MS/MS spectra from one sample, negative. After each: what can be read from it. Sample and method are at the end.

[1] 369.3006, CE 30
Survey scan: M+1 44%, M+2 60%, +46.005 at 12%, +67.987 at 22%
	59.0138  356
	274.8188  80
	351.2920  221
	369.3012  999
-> C22H41O4-; most likely C22H42O4 as [M-H]-. No structure assigned. Retention 3.8 min.
Annotated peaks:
- m/z 59.0138 C2H3O2-
- m/z 369.3012 C22H41O4- (precursor)

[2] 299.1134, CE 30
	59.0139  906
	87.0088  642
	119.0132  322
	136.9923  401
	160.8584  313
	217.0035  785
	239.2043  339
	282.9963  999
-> The ion is C14H19O7-. A better scan would help confirm this. The spectrum may be mixed. Retention 3.8 min.

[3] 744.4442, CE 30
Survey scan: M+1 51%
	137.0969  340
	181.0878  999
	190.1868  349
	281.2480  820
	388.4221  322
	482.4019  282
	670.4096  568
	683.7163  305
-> Ion formula probably C38H67NO11P-. A better scan would help confirm this. Retention 3.8 min.
Annotated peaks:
- m/z 137.0969 C9H13O-
- m/z 181.0878 C10H13O3-
- m/z 281.2480 C18H33O2-
- m/z 670.4096 C35H61NO9P- loss of C3H6O2

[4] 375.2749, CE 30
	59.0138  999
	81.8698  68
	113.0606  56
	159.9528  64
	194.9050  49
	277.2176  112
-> Ion formula probably C20H39O6-. The spectrum may be mixed. Retention 3.8 min.
Annotated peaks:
- m/z 59.0138 C2H3O2-
- m/z 113.0606 C6H9O2-
- m/z 277.2176 C18H29O2- loss of C2H10O4

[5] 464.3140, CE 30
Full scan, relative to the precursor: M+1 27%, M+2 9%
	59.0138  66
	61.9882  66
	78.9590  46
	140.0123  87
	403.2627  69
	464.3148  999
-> Ion formula probably C23H47NO6P-. Class: Glycerophospholipids. Retention 3.8 min.
Annotated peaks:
- m/z 59.0138 C2H3O2-
- m/z 78.9590 O3P-
- m/z 140.0123 C2H7NO4P-
- m/z 403.2627 C21H40O5P- loss of C2H7NO
- m/z 464.3148 C23H47NO6P- (precursor)

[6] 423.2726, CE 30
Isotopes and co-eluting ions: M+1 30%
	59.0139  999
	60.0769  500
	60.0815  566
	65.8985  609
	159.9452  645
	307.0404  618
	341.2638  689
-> The ion is C22H40NaO6-. This ion alone may not settle the call. Some main peaks are unassigned, so the spectrum may be mixed. Retention 3.8 min.

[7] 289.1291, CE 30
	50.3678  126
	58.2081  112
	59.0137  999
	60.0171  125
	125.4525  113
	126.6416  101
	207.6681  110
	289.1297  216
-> The ion is C13H21O7-. The spectrum may be mixed. Retention 3.8 min.
Annotated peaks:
- m/z 59.0137 C2H3O2-
- m/z 289.1297 C13H21O7- (precursor)

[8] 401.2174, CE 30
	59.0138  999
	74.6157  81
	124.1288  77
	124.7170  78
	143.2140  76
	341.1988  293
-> The ion is C20H33O8-. The spectrum may be mixed. Retention 3.9 min.
Annotated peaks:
- m/z 59.0138 C2H3O2-

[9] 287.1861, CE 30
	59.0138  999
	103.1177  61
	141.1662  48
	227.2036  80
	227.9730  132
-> C15H27O5-; most likely C15H28O5 as [M-H]-. No structure assigned. The spectrum may be mixed. Retention 3.9 min.
Annotated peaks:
- m/z 59.0138 C2H3O2-

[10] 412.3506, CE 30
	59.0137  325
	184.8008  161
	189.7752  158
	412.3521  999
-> The ion is C25H47O4-. The selected precursor is its M+1 isotope peak. The spectrum may be mixed. Retention 3.9 min.

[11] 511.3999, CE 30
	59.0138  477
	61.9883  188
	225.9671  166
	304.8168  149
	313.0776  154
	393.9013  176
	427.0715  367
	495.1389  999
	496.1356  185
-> Ion formula probably C30H55O6-. A better scan would help confirm this. Some main peaks are unassigned, so the spectrum may be mixed. The spectrum may be mixed. Retention 3.9 min.

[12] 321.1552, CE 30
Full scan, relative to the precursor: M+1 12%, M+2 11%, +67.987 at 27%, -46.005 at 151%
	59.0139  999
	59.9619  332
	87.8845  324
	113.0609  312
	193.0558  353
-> Ion formula probably C14H25O8-. Retention 3.9 min.
Annotated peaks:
- m/z 59.0139 C2H3O2-
- m/z 113.0609 C6H9O2-

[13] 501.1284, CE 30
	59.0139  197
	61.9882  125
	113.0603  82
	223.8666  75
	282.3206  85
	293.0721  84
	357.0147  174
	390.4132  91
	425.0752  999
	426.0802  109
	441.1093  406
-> Unknown. The spectrum may be mixed. Retention 3.9 min.

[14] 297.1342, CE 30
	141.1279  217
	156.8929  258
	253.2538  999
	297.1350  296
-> Ion formula probably C15H21O6-. A better scan would help confirm this. The spectrum may be mixed. Retention 3.9 min.

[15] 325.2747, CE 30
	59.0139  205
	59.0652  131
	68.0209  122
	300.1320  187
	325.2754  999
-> The ion is C20H37O3-. A better scan would help confirm this. The spectrum may be mixed. Retention 3.9 min.

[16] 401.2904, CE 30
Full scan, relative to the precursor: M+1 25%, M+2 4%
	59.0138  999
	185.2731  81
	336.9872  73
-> The ion is C22H41O6-. A better scan would help confirm this. Retention 3.9 min.
Chance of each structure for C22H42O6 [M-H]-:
- 16% Span 40, CCCCCCCCCCCCCCCC(=O)OCC(O)C1OCC(O)C1O
- 6% CCCCCCCCCCCCCCCC(=O)OC1OC(C)C(O)C(O)C1O
- 78% not listed
Annotated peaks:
- m/z 59.0138 C2H3O2-

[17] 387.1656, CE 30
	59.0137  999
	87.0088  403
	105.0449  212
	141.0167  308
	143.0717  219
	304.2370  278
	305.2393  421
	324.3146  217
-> The ion is C18H27O9-. A better scan would help confirm this. The spectrum may be mixed. Retention 3.9 min.
Annotated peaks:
- m/z 59.0137 C2H3O2-
- m/z 87.0088 C3H3O3-
- m/z 143.0717 C7H11O3-

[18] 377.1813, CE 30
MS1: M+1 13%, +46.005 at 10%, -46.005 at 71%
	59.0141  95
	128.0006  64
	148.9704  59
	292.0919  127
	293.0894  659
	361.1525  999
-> The ion is C17H29O9-. This ion alone may not settle the call. Retention 4.0 min.

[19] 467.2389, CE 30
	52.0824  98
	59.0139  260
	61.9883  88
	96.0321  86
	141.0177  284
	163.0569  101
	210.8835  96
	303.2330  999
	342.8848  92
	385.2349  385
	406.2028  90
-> Candidate ion formulas, none certain: C23H35N2O8- 0.51. If right, neutral C23H36N2O8, [M-H]-. Assuming C23H35N2O8-: fragments: 385.2349 C19H33N2O6-, 303.2330 C20H31O2-, 59.0139 C2H3O2-. The spectrum may be mixed. Retention 4.0 min.

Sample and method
Source: Caenorhabditis elegans
Acquired on: Thermo Orbitrap ID-X Tribrid
Sample: method: negative mode lipidomics, C18; genotype: wild type; material: whole worms (day 1 adults); medium: NGM plates with OP50, 51 mM NaCl; time: day 1 adult; chromatography: Reversed phase; Thermo Accucore Vanquish C18+ UHPLC (100 x 2.1mm, 1.5um)
Dataset: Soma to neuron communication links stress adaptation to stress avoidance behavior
